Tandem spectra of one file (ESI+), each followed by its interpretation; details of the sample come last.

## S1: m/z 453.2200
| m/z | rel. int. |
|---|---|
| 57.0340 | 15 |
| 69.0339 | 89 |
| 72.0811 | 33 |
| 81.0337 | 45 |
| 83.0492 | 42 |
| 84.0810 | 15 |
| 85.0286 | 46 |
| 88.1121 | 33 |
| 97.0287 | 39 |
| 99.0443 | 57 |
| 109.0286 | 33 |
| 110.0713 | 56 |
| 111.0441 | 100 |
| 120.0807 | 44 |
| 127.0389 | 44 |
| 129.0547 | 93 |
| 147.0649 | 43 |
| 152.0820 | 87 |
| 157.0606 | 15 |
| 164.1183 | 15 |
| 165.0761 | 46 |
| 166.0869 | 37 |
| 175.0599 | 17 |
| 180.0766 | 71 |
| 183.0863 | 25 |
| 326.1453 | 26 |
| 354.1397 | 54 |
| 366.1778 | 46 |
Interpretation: Fragments with one fitting formula: 157.0606 C6H9N2O3+, 120.0807 C8H10N+, 88.1121 C5H14N+, 85.0286 C4H5O2+, 84.0810 C5H10N+, 72.0811 C4H10N+, 57.0340 C3H5O+. Commonly read as 120.0807 (phenylalanine immonium), 84.0810 (lysine or pipecolate immonium), though other structures fit. RT 33 s.

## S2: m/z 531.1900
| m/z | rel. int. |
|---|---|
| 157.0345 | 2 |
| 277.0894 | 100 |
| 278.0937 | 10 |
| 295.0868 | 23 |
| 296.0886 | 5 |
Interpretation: Ion C18H36NaO16+, likely [2M+Na]+ of C9H18O8; structure open. This ion alone may not settle the call. Estimated probability 0.89. RT 18 s.
Annotated peaks: m/z 277.0894 C9H18NaO8+

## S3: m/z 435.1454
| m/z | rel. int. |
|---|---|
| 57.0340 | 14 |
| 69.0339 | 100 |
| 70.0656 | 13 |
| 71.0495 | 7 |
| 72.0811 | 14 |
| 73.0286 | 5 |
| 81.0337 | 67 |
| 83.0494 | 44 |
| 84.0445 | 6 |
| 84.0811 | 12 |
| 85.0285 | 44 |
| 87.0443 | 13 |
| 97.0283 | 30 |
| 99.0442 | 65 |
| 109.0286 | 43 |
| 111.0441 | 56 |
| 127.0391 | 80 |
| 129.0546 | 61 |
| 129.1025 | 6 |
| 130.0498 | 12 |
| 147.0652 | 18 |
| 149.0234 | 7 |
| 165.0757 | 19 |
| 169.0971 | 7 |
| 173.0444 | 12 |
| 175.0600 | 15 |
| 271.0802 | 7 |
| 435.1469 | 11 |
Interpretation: Fragments with one fitting formula: 130.0498 C5H8NO3+, 87.0443 C4H7O2+, 85.0285 C4H5O2+, 84.0811 C5H10N+, 84.0445 C4H6NO+, 73.0286 C3H5O2+, 72.0811 C4H10N+, 70.0656 C4H8N+, 57.0340 C3H5O+. RT 34 s.

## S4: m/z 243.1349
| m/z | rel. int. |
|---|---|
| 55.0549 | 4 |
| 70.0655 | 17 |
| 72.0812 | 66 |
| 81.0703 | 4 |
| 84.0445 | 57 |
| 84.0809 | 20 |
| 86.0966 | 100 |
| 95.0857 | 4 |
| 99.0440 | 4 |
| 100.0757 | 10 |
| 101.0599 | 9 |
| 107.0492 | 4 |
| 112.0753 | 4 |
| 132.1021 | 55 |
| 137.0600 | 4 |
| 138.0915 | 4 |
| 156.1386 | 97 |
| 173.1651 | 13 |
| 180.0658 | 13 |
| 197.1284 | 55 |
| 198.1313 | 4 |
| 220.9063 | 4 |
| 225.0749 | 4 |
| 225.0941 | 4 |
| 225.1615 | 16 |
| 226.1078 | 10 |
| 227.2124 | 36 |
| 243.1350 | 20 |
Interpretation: Ion C11H19N2O4+, likely [M+H]+ of C11H18N2O4; structure open. Estimated probability 0.89. RT 44 s.
Annotated peaks: m/z 70.0655 C4H8N+; m/z 72.0812 C4H10N+; m/z 84.0445 C4H6NO+; m/z 84.0809 C5H10N+; m/z 86.0966 C5H12N+; m/z 99.0440 C5H7O2+; m/z 100.0757 C5H10NO+; m/z 101.0599 C5H9O2+; m/z 107.0492 C7H7O+; m/z 132.1021 C6H14NO2+; m/z 138.0915 C8H12NO+; m/z 156.1386 C9H18NO+ (loss of C2HNO3); m/z 180.0658 C9H10NO3+ (loss of C2H9NO); m/z 197.1284 C10H17N2O2+ (loss of CH2O2); m/z 226.1078 C11H16NO4+ (loss of NH3); m/z 243.1350 C11H19N2O4+ precursor

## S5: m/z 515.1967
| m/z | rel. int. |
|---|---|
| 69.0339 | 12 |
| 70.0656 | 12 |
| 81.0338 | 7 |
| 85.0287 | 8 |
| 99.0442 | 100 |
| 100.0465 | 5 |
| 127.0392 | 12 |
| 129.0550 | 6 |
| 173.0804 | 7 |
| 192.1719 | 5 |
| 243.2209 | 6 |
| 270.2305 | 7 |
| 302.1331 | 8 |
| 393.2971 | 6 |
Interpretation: Ion C20H36N4NaO6S2+, likely [2M+Na]+ of C10H18N2O3S; structure open. This ion alone may not settle the call. Estimated probability 0.74. RT 44 s.
Annotated peaks: m/z 69.0339 C4H5O+; m/z 70.0656 C4H8N+; m/z 81.0338 C5H5O+; m/z 85.0287 C4H5O2+; m/z 99.0442 C5H7O2+; m/z 127.0392 C6H7O3+; m/z 129.0550 C6H9O3+

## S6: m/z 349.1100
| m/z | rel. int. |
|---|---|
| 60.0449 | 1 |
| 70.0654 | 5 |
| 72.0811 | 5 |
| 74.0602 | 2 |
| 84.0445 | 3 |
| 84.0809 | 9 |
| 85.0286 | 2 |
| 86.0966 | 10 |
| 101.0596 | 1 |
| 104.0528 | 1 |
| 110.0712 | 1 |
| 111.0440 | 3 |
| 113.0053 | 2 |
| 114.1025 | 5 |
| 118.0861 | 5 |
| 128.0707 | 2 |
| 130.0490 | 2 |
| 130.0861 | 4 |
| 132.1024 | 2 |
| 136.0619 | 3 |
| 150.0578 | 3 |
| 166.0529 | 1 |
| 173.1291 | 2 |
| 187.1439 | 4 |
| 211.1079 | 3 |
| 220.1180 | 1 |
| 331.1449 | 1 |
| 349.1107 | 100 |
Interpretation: Fragments with one fitting formula: 118.0861 C5H12NO2+, 86.0966 C5H12N+, 85.0286 C4H5O2+, 84.0809 C5H10N+, 84.0445 C4H6NO+, 74.0602 C3H8NO+, 72.0811 C4H10N+, 70.0654 C4H8N+, 60.0449 C2H6NO+. Commonly read as 86.0966 (leucine or isoleucine immonium), 84.0809 (lysine or pipecolate immonium), 84.0445 (glutamate or glutamine fragment), though other structures fit. RT 28 s.

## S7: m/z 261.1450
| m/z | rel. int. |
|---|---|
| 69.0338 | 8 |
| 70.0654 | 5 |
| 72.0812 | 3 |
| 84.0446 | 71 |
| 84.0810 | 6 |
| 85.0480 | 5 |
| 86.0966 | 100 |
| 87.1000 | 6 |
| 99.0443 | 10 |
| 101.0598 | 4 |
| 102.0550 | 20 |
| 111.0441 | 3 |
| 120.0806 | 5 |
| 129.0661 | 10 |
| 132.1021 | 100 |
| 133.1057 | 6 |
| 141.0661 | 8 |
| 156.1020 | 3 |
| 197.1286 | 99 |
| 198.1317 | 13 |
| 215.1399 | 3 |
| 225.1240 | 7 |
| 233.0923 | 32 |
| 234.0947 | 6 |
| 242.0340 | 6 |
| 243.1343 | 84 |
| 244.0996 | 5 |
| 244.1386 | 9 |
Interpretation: [M+H]+ of C11H20N2O5; a weak lead is Glu-Leu, CC(C)CC(NC(=O)C(N)CCC(=O)O)C(=O)O or something close to it. Likely class: Carboxylic acids and derivatives. Estimated probability 0.52. RT 45 s.
Annotated peaks: m/z 69.0338 C4H5O+; m/z 70.0654 C4H8N+; m/z 84.0446 C4H6NO+; m/z 84.0810 C5H10N+; m/z 86.0966 C5H12N+; m/z 99.0443 C5H7O2+; m/z 101.0598 C5H9O2+; m/z 102.0550 C4H8NO2+; m/z 120.0806 C8H10N+; m/z 129.0661 C5H9N2O2+; m/z 132.1021 C6H14NO2+; m/z 141.0661 C6H9N2O2+; m/z 197.1286 C10H17N2O2+ (loss of CH2O2 + H2O); m/z 225.1240 C11H17N2O3+ (loss of 2 H2O); m/z 243.1343 C11H19N2O4+ (loss of H2O)
Ranked candidates for C11H20N2O5 [M+H]+: Glu-Leu, CC(C)CC(NC(=O)C(N)CCC(=O)O)C(=O)O, p=0.41; none of these, p=0.59

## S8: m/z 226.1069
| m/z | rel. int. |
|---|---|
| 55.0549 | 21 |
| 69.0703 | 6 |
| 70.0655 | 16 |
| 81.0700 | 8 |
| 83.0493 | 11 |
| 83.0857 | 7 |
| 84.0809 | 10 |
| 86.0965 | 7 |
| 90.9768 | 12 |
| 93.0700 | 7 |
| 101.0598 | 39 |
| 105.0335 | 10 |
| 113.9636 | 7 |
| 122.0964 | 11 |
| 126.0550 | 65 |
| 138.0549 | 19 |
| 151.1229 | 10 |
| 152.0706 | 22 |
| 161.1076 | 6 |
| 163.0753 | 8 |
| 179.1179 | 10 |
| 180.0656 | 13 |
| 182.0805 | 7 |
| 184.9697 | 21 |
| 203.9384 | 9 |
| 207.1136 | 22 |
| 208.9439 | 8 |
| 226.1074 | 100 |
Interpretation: Tentative composition C11H16NO4+. Estimated probability 0.80. RT 47 s.
Annotated peaks: m/z 55.0549 C4H7+; m/z 69.0703 C5H9+; m/z 70.0655 C4H8N+; m/z 81.0700 C6H9+; m/z 83.0493 C5H7O+; m/z 83.0857 C6H11+; m/z 84.0809 C5H10N+; m/z 86.0965 C5H12N+; m/z 93.0700 C7H9+; m/z 101.0598 C5H9O2+; m/z 105.0335 C7H5O+; m/z 122.0964 C8H12N+; m/z 126.0550 C6H8NO2+; m/z 138.0549 C7H8NO2+ (loss of C4H8O2); m/z 152.0706 C8H10NO2+ (loss of C3H6O2); m/z 163.0753 C10H11O2+ (loss of CH5NO2); m/z 180.0656 C9H10NO3+ (loss of C2H6O); m/z 182.0805 C9H12NO3+ (loss of C2H4O); m/z 226.1074 C11H16NO4+ precursor

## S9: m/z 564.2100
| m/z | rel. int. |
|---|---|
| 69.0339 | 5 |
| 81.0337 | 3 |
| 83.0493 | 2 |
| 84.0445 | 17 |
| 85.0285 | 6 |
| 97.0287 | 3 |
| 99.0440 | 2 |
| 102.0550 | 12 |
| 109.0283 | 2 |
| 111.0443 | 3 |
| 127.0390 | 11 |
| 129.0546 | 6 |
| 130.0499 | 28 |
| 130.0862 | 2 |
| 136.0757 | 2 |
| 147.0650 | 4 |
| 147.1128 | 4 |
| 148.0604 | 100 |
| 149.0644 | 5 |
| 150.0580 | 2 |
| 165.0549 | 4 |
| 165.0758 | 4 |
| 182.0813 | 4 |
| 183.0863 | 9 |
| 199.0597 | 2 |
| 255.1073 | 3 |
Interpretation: Fragments with one fitting formula: 130.0499 C5H8NO3+, 102.0550 C4H8NO2+, 85.0285 C4H5O2+, 84.0445 C4H6NO+. Commonly read as 84.0445 (glutamate or glutamine fragment), though other structures fit. RT 21 s.

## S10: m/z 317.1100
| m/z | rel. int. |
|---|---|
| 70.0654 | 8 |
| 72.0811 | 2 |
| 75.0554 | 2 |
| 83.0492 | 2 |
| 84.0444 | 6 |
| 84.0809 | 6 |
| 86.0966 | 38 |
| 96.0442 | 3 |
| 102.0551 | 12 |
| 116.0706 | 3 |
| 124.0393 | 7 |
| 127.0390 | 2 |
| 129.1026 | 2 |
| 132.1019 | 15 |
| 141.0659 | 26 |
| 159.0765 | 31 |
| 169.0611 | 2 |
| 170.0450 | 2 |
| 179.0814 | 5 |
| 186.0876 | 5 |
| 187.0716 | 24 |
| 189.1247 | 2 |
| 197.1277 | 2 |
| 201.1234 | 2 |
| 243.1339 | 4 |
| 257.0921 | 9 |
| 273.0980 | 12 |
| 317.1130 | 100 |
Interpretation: Fragments with one fitting formula: 116.0706 C5H10NO2+, 102.0551 C4H8NO2+, 86.0966 C5H12N+, 84.0809 C5H10N+, 84.0444 C4H6NO+, 72.0811 C4H10N+, 70.0654 C4H8N+. Commonly read as 86.0966 (leucine or isoleucine immonium), 84.0809 (lysine or pipecolate immonium), 84.0444 (glutamate or glutamine fragment), though other structures fit. RT 46 s.

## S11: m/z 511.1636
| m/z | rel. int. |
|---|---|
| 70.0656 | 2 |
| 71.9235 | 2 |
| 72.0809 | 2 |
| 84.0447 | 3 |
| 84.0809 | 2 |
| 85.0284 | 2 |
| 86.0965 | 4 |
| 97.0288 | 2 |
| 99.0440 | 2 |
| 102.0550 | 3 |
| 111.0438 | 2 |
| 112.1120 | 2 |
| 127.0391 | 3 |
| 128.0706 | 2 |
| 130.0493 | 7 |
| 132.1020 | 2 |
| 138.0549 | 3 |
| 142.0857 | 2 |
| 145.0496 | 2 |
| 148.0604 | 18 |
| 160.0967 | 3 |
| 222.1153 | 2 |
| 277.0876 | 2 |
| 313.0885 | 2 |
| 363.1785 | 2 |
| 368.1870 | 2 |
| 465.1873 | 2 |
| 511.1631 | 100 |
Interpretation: Fragments with one fitting formula: 130.0493 C5H8NO3+, 112.1120 C7H14N+, 102.0550 C4H8NO2+, 86.0965 C5H12N+, 85.0284 C4H5O2+, 84.0809 C5H10N+, 84.0447 C4H6NO+, 72.0809 C4H10N+, 70.0656 C4H8N+. Commonly read as 86.0965 (leucine or isoleucine immonium), 84.0447 (glutamate or glutamine fragment), though other structures fit. RT 28 s.

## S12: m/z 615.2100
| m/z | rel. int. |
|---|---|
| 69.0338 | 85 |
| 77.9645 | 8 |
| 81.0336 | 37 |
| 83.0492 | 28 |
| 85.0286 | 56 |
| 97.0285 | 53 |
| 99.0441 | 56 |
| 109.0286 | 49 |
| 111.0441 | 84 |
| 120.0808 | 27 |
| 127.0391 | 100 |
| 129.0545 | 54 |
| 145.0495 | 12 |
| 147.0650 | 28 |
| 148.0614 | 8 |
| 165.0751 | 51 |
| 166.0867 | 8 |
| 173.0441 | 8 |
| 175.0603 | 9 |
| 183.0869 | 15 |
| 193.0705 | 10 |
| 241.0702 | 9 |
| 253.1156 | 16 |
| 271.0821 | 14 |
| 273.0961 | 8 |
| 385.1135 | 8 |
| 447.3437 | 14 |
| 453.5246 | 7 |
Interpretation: Fragments with one fitting formula: 120.0808 C8H10N+, 85.0286 C4H5O2+. Commonly read as 120.0808 (phenylalanine immonium), though other structures fit. RT 33 s.

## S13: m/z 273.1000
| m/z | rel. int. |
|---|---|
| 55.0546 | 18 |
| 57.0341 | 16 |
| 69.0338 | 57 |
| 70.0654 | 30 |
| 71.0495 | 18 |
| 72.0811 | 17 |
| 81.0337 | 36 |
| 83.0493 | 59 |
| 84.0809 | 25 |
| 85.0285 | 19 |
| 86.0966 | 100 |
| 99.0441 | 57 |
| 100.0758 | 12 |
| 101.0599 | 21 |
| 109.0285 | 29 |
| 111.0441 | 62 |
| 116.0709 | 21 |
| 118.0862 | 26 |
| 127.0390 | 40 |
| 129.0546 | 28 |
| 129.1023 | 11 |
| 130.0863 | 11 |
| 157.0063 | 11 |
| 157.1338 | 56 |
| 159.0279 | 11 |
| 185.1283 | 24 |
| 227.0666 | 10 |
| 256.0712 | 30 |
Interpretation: Tentative formulas, best first: C11H18N2O4P+ (95% of fragment height); C12H18ClN2O3+ (95% of fragment height); C10H17N4O3S+ (95% of fragment height). Top candidate: [M+H]+ of C11H17N2O4P. If C11H18N2O4P+: assigned ions: 157.1338 C8H17N2O+, 129.1023 C6H13N2O+, 100.0758 C5H10NO+, 86.0966 C5H12N+, 84.0809 C5H10N+, 83.0493 C5H7O+, 81.0337 C5H5O+, 72.0811 C4H10N+, 71.0495 C4H7O+, 70.0654 C4H8N+, 69.0338 C4H5O+, 57.0341 C3H5O+, 55.0546 C4H7+. RT 36 s.

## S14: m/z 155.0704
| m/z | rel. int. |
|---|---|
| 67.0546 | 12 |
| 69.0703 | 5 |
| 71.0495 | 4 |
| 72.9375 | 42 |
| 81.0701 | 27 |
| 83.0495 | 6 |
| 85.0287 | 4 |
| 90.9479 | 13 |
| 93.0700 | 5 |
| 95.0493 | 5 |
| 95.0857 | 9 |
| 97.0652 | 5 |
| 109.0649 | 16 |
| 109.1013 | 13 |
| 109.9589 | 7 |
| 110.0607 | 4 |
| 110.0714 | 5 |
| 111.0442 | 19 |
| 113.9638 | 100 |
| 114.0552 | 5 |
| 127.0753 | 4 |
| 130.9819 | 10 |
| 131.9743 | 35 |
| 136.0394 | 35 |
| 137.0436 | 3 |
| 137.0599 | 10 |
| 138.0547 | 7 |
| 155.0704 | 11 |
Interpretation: Tentative composition C8H11O3+. Much of the strong signal is not assigned to this ion. RT 46 s.

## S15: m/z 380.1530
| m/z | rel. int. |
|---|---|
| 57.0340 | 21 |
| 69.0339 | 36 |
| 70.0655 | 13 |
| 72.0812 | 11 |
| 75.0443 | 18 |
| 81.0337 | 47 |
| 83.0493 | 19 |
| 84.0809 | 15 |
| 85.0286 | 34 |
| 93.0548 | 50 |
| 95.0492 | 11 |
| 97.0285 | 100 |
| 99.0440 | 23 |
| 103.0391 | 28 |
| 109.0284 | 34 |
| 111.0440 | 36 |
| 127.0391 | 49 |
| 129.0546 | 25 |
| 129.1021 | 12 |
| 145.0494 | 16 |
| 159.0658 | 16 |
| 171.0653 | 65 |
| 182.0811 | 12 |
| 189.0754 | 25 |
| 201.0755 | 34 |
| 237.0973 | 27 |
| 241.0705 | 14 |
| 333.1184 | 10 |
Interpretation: Ion C15H26NO10+, likely [M+NH4]+ of C15H22O10; structure open. Estimated probability 0.77. RT 33 s.
Annotated peaks: m/z 57.0340 C3H5O+; m/z 69.0339 C4H5O+; m/z 75.0443 C3H7O2+; m/z 81.0337 C5H5O+; m/z 83.0493 C5H7O+; m/z 85.0286 C4H5O2+; m/z 93.0548 C3H9O3+; m/z 95.0492 C6H7O+; m/z 97.0285 C5H5O2+; m/z 99.0440 C5H7O2+; m/z 103.0391 C4H7O3+; m/z 109.0284 C6H5O2+; m/z 111.0440 C6H7O2+; m/z 127.0391 C6H7O3+; m/z 129.0546 C6H9O3+; m/z 145.0494 C6H9O4+; m/z 159.0658 C7H11O4+; m/z 171.0653 C8H11O4+; m/z 182.0811 C9H12NO3+; m/z 189.0754 C8H13O5+; m/z 201.0755 C9H13O5+; m/z 237.0973 C9H17O7+; m/z 333.1184 C14H21O9+ (loss of CH5NO)

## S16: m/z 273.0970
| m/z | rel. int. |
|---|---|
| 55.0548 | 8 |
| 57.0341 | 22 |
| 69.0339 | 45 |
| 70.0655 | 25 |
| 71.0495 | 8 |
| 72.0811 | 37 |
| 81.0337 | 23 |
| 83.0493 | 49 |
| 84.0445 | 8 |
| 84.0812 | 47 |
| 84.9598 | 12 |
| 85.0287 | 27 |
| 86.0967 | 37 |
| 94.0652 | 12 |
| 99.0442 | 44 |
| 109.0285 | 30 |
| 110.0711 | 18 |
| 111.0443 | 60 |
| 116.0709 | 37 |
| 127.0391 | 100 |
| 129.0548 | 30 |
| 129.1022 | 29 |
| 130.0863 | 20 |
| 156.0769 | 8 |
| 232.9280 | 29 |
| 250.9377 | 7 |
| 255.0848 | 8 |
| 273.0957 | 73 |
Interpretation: Tentative formulas, best first: C13H13N4O3+ (92% of fragment height). Top candidate: [M+H]+ of C13H12N4O3. If C13H13N4O3+: fragments: 129.0548 C6H9O3+, 127.0391 C6H7O3+, 111.0443 C6H7O2+, 110.0711 C5H8N3+, 109.0285 C6H5O2+, 99.0442 C5H7O2+, 94.0652 C6H8N+, 85.0287 C4H5O2+, 84.0445 C4H6NO+, 83.0493 C5H7O+, 81.0337 C5H5O+, 71.0495 C4H7O+, 70.0655 C4H8N+, 69.0339 C4H5O+, 57.0341 C3H5O+, 55.0548 C4H7+. RT 47 s.

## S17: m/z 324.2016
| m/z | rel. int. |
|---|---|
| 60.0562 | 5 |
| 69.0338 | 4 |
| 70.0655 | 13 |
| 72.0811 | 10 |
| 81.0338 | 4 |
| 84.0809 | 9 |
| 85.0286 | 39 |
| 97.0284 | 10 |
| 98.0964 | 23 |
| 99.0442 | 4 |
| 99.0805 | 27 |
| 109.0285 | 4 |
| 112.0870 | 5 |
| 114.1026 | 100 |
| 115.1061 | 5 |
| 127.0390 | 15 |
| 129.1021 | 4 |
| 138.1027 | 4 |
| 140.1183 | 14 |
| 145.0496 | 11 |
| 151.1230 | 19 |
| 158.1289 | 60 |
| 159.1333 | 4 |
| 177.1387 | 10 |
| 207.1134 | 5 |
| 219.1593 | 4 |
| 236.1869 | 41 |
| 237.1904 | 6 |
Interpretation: Fragments with one fitting formula: 151.1230 C9H15N2+, 98.0964 C6H12N+, 85.0286 C4H5O2+, 84.0809 C5H10N+, 72.0811 C4H10N+, 70.0655 C4H8N+. RT 28 s.

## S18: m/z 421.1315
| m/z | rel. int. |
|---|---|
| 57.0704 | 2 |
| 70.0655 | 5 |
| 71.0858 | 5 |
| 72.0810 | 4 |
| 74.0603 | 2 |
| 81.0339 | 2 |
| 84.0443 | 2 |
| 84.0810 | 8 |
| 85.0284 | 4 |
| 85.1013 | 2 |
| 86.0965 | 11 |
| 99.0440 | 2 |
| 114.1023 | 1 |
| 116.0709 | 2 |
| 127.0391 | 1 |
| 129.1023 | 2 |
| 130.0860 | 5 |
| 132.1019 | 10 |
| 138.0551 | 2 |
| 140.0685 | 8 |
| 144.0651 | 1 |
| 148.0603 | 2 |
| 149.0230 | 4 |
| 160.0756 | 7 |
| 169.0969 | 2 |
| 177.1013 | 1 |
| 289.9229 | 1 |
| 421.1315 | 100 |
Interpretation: Fragments with one fitting formula: 144.0651 C6H10NO3+, 116.0709 C5H10NO2+, 86.0965 C5H12N+, 85.1013 C6H13+, 85.0284 C4H5O2+, 84.0810 C5H10N+, 84.0443 C4H6NO+, 74.0603 C3H8NO+, 72.0810 C4H10N+, 71.0858 C5H11+, 70.0655 C4H8N+, 57.0704 C4H9+. Commonly read as 86.0965 (leucine or isoleucine immonium), 84.0810 (lysine or pipecolate immonium), 84.0443 (glutamate or glutamine fragment), though other structures fit. RT 29 s.

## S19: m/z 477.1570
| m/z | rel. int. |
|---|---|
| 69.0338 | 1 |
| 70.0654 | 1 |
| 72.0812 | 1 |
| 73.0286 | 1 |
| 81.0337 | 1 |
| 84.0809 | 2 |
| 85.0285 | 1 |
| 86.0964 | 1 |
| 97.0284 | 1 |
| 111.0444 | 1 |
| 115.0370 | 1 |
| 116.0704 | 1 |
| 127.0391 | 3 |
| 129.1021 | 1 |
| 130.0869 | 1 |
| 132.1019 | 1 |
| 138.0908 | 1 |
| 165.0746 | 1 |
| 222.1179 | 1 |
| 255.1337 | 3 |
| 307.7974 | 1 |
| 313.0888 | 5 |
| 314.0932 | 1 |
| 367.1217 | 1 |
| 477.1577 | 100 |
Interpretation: Fragments with one fitting formula: 130.0869 C6H12NO2+, 116.0704 C5H10NO2+, 86.0964 C5H12N+, 85.0285 C4H5O2+, 84.0809 C5H10N+, 73.0286 C3H5O2+, 72.0812 C4H10N+, 70.0654 C4H8N+. Commonly read as 86.0964 (leucine or isoleucine immonium), 84.0809 (lysine or pipecolate immonium), 70.0654 (proline immonium), though other structures fit. RT 27 s.

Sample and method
Organism or sample type: Rattus norvegicus
MS platform: Q Exactive
Material: feces
Project: ONR RatStudy
